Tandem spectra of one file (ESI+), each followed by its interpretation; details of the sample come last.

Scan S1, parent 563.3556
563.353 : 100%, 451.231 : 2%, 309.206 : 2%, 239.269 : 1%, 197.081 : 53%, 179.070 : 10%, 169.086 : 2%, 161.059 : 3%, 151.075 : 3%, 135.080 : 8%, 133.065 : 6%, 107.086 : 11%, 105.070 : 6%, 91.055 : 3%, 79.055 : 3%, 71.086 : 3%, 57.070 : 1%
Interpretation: Ranked ion formulas (unconfirmed): C32H51O8+ (score 0.18, explains 92%); C30H52NaO8+ (score 0.14, explains 92%); C27H51N2O10+ (score 0.11, explains 92%). Fragments with one fitting formula: 107.086 C8H11+, 105.070 C8H9+, 79.055 C6H7+, 71.086 C5H11+. RT = 9.1 min

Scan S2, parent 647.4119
647.412 : 100% "C35H60NaO9+ precursor", 587.389 : 2%, 475.267 : 2% "C25H40NaO7+", 281.138 : 9% "C15H21O5+", 263.128 : 16% "C15H19O4+", 235.132 : 32% "C14H19O3+", 217.123 : 7% "C14H17O2+", 189.127 : 3% "C13H17O+", 175.112 : 8% "C12H15O+", 161.096 : 3% "C11H13O+", 133.101 : 2% "C10H13+", 121.101 : 3% "C9H13+", 119.086 : 2% "C9H11+", 107.086 : 8% "C8H11+", 105.070 : 2% "C8H9+", 93.070 : 8% "C7H9+", 71.086 : 11% "C5H11+", 57.071 : 11% "C4H9+"
Interpretation: Tentative composition C35H60NaO9+. A better scan would help confirm this. RT = 9.3 min

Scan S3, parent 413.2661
413.265 : 100% "C24H38NaO4+ precursor", 301.141 : 11% "C16H22NaO4+", 174.964 : 2%, 95.086 : 1% "C7H11+"
Interpretation: Likely formula C24H38O4 ([M+Na]+, ion C24H38NaO4+). Likely class: Benzene and substituted derivatives. RT = 9.1 min.
Structure candidates for C24H38O4 [M+Na]+, most likely first: Dioctyl Phthalate, CCCCCCCCOC(=O)c1ccccc1C(=O)OCCCCCCCC (0.36); Diisooctyl phthalate, CC(C)CCCCCOC(=O)c1ccccc1C(=O)OCCCCCC(C)C (0.12); other (0.52)

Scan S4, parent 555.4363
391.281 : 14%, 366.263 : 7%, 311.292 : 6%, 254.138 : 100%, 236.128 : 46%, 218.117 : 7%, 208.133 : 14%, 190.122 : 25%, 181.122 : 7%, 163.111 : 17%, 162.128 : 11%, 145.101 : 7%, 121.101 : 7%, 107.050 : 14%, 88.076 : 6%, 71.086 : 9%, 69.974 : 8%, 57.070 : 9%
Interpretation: Ranked ion formulas (unconfirmed): C31H59N2O6+ (score 0.47, explains 90%). Fragments with one fitting formula: 162.128 C11H16N+, 145.101 C11H13+, 121.101 C9H13+, 107.050 C7H7O+, 88.076 C4H10NO+, 71.086 C5H11+, 57.070 C4H9+. RT = 9.1 min

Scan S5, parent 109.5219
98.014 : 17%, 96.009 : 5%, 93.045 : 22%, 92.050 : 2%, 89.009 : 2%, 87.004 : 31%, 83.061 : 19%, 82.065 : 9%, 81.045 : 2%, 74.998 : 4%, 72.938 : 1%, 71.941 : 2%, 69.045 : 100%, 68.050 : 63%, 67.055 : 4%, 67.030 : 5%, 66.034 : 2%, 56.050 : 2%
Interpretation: Not annotated. RT = 9.4 min

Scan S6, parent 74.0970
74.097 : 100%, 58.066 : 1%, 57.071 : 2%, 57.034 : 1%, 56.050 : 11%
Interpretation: Tentative composition C4H12N+. RT = 9.2 min

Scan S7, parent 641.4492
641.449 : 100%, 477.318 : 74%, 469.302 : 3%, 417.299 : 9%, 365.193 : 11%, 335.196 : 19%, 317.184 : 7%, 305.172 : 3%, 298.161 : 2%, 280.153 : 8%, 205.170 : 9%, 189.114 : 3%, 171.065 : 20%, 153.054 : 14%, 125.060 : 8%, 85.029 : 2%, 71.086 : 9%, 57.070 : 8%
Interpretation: Fragments with one fitting formula: 71.086 C5H11+, 57.070 C4H9+. RT = 9.2 min

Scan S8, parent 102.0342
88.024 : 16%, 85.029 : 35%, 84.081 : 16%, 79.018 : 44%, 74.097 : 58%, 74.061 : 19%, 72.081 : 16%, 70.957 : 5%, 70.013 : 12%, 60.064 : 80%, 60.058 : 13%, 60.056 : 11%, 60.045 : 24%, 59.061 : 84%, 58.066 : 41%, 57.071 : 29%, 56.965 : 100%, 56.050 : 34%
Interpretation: Unassigned. RT = 9.3 min

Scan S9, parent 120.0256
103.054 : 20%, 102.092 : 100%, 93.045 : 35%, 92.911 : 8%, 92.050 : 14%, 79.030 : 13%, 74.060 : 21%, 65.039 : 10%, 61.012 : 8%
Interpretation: No confident match or formula. RT = 9.3 min

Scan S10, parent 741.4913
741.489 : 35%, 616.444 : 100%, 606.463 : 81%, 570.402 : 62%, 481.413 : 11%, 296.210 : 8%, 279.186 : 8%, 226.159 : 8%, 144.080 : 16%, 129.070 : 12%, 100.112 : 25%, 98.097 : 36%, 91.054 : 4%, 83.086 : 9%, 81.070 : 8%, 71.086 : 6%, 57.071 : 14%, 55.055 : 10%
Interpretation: Fragments with one fitting formula: 144.080 C10H10N+, 129.070 C10H9+, 100.112 C6H14N+, 98.097 C6H12N+, 83.086 C6H11+, 81.070 C6H9+, 71.086 C5H11+, 57.071 C4H9+, 55.055 C4H7+. RT = 9.2 min

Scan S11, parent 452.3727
228.123 : 100% "C11H18NO4+", 210.112 : 84% "C11H16NO3+", 200.128 : 6% "C10H18NO3+", 182.118 : 33% "C10H16NO2+", 168.102 : 19% "C9H14NO2+", 164.107 : 23% "C10H14NO+", 155.107 : 19% "C9H15O2+", 150.091 : 25% "C9H12NO+", 141.069 : 12% "C11H9+", 137.096 : 12% "C9H13O+", 136.112 : 88% "C9H14N+", 134.096 : 11% "C9H12N+", 121.101 : 11% "C9H13+", 119.085 : 10% "C9H11+", 109.101 : 18% "C8H13+", 95.086 : 21% "C7H11+", 71.086 : 44% "C5H11+", 57.071 : 32% "C4H9+"
Interpretation: Tentative composition C27H50NO4+. Likely class: Fatty Acyls. RT = 9.1 min

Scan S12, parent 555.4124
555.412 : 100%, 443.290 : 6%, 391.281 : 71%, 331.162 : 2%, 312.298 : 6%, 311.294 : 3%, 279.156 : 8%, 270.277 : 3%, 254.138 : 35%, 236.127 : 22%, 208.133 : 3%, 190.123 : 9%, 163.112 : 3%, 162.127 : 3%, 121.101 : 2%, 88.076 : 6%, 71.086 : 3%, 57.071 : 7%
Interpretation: Ranked ion formulas (unconfirmed): C29H55N4O6+ (score 0.13, explains 91%); C27H60N2O7P+ (score 0.12, explains 92%). Fragments with one fitting formula: 88.076 C4H10NO+, 57.071 C4H9+. RT = 9.2 min

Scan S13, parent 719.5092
719.504 : 8% "C40H72NaO9+ precursor", 606.462 : 100%, 594.460 : 5%, 481.414 : 9%, 368.234 : 6%, 296.212 : 7%, 279.185 : 5%, 226.159 : 5%, 144.081 : 10%, 129.070 : 8% "C10H9+", 100.112 : 26%, 98.097 : 39%, 91.055 : 5% "C7H7+", 83.086 : 7% "C6H11+", 81.070 : 4% "C6H9+", 71.086 : 5% "C5H11+", 57.071 : 9% "C4H9+", 55.055 : 10% "C4H7+"
Interpretation: Tentative composition C40H72NaO9+. Another ion of the same compound would help confirm this. RT = 9.2 min

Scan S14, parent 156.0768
156.081 : 50%, 139.122 : 2%, 114.066 : 9% "C4H8N3O+", 113.108 : 2%, 110.071 : 100% "C5H8N3+", 98.097 : 9%, 98.048 : 2%, 86.097 : 2%, 72.081 : 3%, 70.066 : 2%, 69.045 : 19% "C3H5N2+", 58.066 : 24% "C3H8N+", 56.050 : 3%, 55.055 : 3%
Interpretation: Tentatively histidine, NC(Cc1c[nH]cn1)C(=O)O (C6H9N3O2, [M+H]+). RT = 9.3 min.
Structure candidates for C6H9N3O2 [M+H]+, most likely first: histidine, NC(Cc1c[nH]cn1)C(=O)O (0.68); other (0.32)

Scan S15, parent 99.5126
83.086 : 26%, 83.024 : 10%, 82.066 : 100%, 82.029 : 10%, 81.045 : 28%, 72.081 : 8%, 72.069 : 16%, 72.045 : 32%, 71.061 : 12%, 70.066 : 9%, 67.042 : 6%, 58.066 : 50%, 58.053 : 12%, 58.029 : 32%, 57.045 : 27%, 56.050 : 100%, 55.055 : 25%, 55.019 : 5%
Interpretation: No annotation. RT = 9.4 min

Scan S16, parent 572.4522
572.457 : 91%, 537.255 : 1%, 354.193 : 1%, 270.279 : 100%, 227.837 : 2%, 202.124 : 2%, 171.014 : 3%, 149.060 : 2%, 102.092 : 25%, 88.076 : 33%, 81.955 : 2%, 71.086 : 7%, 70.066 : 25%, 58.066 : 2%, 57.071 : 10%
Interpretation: Ranked ion formulas (unconfirmed): C32H62NO7+ (score 0.85, explains 84%). If C32H62NO7+: peaks explained: 270.279 C17H36NO+, 102.092 C5H12NO+, 88.076 C4H10NO+, 71.086 C5H11+, 70.066 C4H8N+, 57.071 C4H9+. RT = 9.3 min

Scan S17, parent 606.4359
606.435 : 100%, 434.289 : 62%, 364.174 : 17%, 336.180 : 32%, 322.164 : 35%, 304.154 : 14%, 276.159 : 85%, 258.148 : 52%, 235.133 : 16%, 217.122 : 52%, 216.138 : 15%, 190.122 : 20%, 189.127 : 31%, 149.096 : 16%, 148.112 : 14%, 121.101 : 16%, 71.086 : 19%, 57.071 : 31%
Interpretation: Ranked ion formulas (unconfirmed): C35H60NO7+ (score 0.74, explains 92%). If C35H60NO7+: main product ions: 434.289 C25H40NO5+, 364.174 C19H26NO6+, 336.180 C18H26NO5+, 304.154 C17H22NO4+, 276.159 C16H22NO3+, 258.148 C16H20NO2+, 235.133 C14H19O3+, 217.122 C14H17O2+, 216.138 C14H18NO+, 190.122 C12H16NO+, 189.127 C13H17O+, 149.096 C10H13O+, 148.112 C10H14N+, 121.101 C9H13+, 71.086 C5H11+, 57.071 C4H9+. RT = 9.3 min

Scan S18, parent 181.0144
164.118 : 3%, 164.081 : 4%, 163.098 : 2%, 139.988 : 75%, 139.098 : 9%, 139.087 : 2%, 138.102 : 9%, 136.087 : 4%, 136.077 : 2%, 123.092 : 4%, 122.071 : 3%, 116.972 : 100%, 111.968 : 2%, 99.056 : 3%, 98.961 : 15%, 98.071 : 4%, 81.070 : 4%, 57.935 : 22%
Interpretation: Likely inorganic or metal-containing ion. RT = 9.2 min

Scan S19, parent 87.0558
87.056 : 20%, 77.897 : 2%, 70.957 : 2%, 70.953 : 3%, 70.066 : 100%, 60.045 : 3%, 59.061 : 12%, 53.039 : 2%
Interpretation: Tentative composition C3H7N2O+. This spectrum alone may not be enough to confirm it. RT = 9.1 min

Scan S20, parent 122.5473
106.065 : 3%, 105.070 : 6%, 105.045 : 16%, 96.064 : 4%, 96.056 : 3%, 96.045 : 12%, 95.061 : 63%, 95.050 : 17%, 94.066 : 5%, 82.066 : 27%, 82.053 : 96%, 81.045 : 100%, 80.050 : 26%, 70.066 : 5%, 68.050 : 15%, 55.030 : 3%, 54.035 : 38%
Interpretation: Unassigned. RT = 9.4 min

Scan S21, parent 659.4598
659.459 : 100% "C36H64N2NaO7+ precursor", 599.439 : 15% "C34H60N2NaO5+", 577.452 : 3%, 465.331 : 2%, 417.274 : 2%, 381.274 : 8%, 357.249 : 5%, 353.208 : 2%, 335.270 : 2%, 334.127 : 9% "C15H21NNaO6+", 333.142 : 16% "C15H22N2NaO5+", 273.121 : 5% "C13H18N2NaO3+", 269.149 : 18%, 223.144 : 20% "C12H19N2O2+", 177.138 : 7% "C11H17N2+", 139.123 : 8% "C8H15N2+", 71.086 : 2% "C5H11+", 57.070 : 14% "C4H9+"
Interpretation: Tentative composition C36H64N2NaO7+. RT = 9.2 min

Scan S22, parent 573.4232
573.422 : 100% "C32H58N2NaO5+ precursor", 461.296 : 6%, 360.211 : 2%, 359.229 : 2% "C19H32N2NaO3+", 332.219 : 1% "C18H31NNaO3+", 331.234 : 10% "C18H32N2NaO2+", 271.282 : 13%, 270.278 : 19% "C17H36NO+", 248.087 : 7%, 247.105 : 19% "C11H16N2NaO3+", 220.095 : 3% "C10H15NNaO3+", 219.109 : 2%, 177.087 : 2% "C6H13N2O4+", 102.091 : 7% "C5H12NO+", 88.076 : 8% "C4H10NO+", 71.086 : 1% "C5H11+", 70.065 : 6% "C4H8N+", 57.071 : 3% "C4H9+"
Interpretation: Tentative composition C32H58N2NaO5+. Another ion of the same compound would help confirm this. RT = 9.3 min

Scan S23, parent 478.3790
478.380 : 100% "C31H48N3O+ precursor", 420.445 : 1%, 385.321 : 2%, 284.295 : 5% "C18H38NO+", 254.139 : 2%, 212.118 : 97% "C13H14N3+", 195.092 : 45% "C13H11N2+", 154.844 : 1%, 119.060 : 49% "C7H7N2+", 95.086 : 3%, 94.065 : 35% "C6H8N+", 92.050 : 7% "C6H6N+", 85.102 : 2%, 81.070 : 2%, 77.039 : 1%, 71.086 : 5% "C5H11+", 67.055 : 1%, 57.071 : 8% "C4H9+"
Interpretation: Likely formula C31H47N3O ([M+H]+, ion C31H48N3O+). Likely class: Benzene and substituted derivatives. RT = 9.2 min.
Structure candidates for C31H47N3O [M+H]+, most likely first: CCCCCCCCCCCCCCCCCC(=O)NC(=Nc1ccccc1)Nc1ccccc1 (in silico) (0.20); other (0.80)

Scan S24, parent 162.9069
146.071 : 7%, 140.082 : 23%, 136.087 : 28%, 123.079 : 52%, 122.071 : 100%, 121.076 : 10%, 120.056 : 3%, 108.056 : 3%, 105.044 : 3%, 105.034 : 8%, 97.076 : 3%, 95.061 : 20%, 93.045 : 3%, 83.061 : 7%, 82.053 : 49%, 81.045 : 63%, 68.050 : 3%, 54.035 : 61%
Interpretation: No annotation. RT = 9.3 min

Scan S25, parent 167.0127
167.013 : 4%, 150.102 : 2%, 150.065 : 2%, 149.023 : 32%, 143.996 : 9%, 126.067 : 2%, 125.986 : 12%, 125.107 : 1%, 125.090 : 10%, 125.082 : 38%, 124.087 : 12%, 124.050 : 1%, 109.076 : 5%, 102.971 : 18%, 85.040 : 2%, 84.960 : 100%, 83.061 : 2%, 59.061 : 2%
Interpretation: Likely inorganic or metal-containing ion. A better scan would help confirm this. RT = 9.1 min

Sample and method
Acquired on: Q Exactive Plus
This injection: state: OK; method: C18 reverse phase, positive mode, Q Exactive Plus; setting: city: Oklahoma City; material: backyard soil; extract: methanol/dichloromethane/ethyl acetate/acetonitrile 1:1:1:1
Title: Universtiy of Oklahoma USA soils 2019
